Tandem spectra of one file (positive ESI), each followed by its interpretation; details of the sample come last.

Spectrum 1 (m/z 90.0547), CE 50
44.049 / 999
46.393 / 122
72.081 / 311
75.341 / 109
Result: Ion C3H8NO2+, likely [M+H]+ of C3H7NO2; structure open. Class: Carboxylic acids and derivatives. Elutes at 1.6 min.
Annotated peaks: 44.049 = C2H6N+ (loss of CH2O2)
Structure candidates for C3H7NO2 [M+H]+, most likely first: Alanine, CC(N)C(=O)O, p=0.26 | Sarcosine, CNCC(=O)O, p=0.13 | none of these, p=0.61

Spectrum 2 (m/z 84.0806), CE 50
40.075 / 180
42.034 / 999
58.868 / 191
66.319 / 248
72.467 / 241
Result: Composition C5H10N+; not identified further. This scan alone may not settle the call. Elutes at 1.6 min.
Annotated peaks: 42.034 = C2H4N+ (loss of C3H6)

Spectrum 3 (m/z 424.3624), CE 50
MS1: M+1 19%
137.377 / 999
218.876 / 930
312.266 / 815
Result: Ion formula probably C22H50NO6+. This scan alone may not settle the call. Much of the strong signal is not assigned to this ion. Elutes at 1.6 min.

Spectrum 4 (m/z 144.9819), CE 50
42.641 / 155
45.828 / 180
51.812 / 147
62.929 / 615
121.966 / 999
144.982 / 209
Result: Reads as inorganic or metal-containing ion. Elutes at 1.6 min.

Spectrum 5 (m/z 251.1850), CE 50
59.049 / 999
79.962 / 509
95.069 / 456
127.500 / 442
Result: Ion formula probably C12H27O5+. Much of the strong signal is not assigned to this ion. Elutes at 1.7 min.

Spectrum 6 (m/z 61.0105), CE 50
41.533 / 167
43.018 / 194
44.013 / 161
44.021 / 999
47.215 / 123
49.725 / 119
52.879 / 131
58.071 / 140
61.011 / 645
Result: Ion formula probably C2H5S+. This ion alone may not settle the call. The spectrum may be mixed. Elutes at 1.7 min.

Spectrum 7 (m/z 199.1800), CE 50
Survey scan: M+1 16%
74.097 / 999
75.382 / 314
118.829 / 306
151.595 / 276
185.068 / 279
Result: Composition C11H23N2O+; not identified further. This scan alone may not settle the call. Much of the strong signal is not assigned to this ion. Elutes at 1.7 min.

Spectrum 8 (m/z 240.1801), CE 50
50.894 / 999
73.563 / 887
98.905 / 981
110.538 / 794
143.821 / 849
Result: Ion formula probably C10H26NO5+. This scan alone may not settle the call. Much of the strong signal is not assigned to this ion. The spectrum may be mixed. Elutes at 1.7 min.

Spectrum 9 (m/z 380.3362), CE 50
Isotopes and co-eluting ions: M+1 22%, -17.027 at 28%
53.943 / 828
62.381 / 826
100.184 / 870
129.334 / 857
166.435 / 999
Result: Ion formula probably C20H46NO5+. This scan alone may not settle the call. Much of the strong signal is not assigned to this ion. Elutes at 1.7 min.

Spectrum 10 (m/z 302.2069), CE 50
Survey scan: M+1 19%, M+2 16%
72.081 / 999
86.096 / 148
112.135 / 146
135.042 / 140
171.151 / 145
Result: Ion formula probably C14H28N3O4+. This scan alone may not settle the call. Elutes at 1.7 min.
Annotated peaks: 72.081 = C4H10N+ | 86.096 = C5H12N+ | 135.042 = C6H5N3O+•

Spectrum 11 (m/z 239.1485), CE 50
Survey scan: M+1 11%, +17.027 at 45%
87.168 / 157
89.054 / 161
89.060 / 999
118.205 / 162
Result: Ion C10H23O6+, likely [M+H]+ of C10H22O6; structure open. This scan alone may not settle the call. Elutes at 1.7 min.
Annotated peaks: 89.060 = C4H9O2+ (loss of C6H14O4)
Structure candidates for C10H22O6 [M+H]+, most likely first: pentaethylene glycol, OCCOCCOCCOCCOCCO, p=0.47 | none of these, p=0.53

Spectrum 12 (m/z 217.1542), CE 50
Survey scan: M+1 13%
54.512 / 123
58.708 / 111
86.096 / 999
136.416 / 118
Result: Ion C10H21N2O3+, likely [M+H]+ of C10H20N2O3; structure open. This scan alone may not settle the call. Elutes at 1.7 min.
Annotated peaks: 86.096 = C5H12N+ (loss of C5H9NO3)

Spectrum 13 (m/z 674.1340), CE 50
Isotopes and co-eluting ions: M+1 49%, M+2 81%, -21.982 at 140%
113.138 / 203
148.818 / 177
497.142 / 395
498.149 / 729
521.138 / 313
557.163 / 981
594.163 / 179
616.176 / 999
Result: No confident formula. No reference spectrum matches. Elutes at 1.7 min.

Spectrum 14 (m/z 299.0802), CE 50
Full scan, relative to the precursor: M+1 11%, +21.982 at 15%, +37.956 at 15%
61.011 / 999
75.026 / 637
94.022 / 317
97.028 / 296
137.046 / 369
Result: Likely 5'-Methylthioinosine, CSCC1OC(n2cnc3c(=O)[nH]cnc32)C(O)C1O or a close isomer (C11H14N4O4S, [M+H]+). Elutes at 1.7 min.
Annotated peaks: 61.011 = C2H5S+ | 75.026 = C3H7S+ | 97.028 = C5H5O2+ | 137.046 = C5H5N4O+ (loss of C6H10O3S)
Structure candidates for C11H14N4O4S [M+H]+, most likely first: 5'-Methylthioinosine, CSCC1OC(n2cnc3c(=O)[nH]cnc32)C(O)C1O, p=0.41 | CSC1OC(Cn2cnc3c(=O)[nH]cnc32)C(O)C1O, p=0.03 | none of these, p=0.56

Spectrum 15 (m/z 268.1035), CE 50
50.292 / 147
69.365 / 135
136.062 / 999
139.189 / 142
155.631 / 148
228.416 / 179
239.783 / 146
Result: Composition C10H14N5O4+; not identified further. This scan alone may not settle the call. Elutes at 1.7 min.
Annotated peaks: 136.062 = C5H6N5+ (loss of C5H8O4)
Structure candidates for C10H13N5O4 [M+H]+, most likely first: 2-(hydroxymethyl)-5-(2-imino-1H-purin-9-yl)oxolane-3,4-diol, N=c1nc2c(c[nH]1)ncn2C1OC(CO)C(O)C1O, p=0.14 | Adenosine, Nc1ncnc2c1ncn2C1OC(CO)C(O)C1O, p=0.05 | 2-(6-aminopurin-9-yl)oxane-3,4,5-triol, Nc1ncnc2c1ncn2C1OCC(O)C(O)C1O, p=0.04 | none of these, p=0.77

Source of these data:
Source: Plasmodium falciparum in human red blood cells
Mass spectrometer: Thermo Orbitrap Exploris 240
Treatment: vehicle (DMSO)
Material: red blood cells
Health: infected
Time: 8 h
Strain: PfD7-GFP
Sample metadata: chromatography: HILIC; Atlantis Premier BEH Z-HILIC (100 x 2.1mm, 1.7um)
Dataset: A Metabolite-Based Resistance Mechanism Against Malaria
